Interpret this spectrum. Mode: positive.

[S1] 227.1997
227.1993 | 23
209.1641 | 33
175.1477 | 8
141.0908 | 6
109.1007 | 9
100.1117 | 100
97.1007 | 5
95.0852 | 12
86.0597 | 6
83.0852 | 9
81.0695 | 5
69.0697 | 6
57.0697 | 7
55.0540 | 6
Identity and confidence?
Ion C14H27O2+, likely [M+H]+ of C14H26O2; structure open. Some main peaks are unassigned, so the spectrum may be mixed. tR 13.9 min.

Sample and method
Sample origin: Archangium primigenium
Instrument: Orbitrap Fusion
Run details: method: Orbitrap Fusion
Study: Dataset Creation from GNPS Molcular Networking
Keywords: Archangium
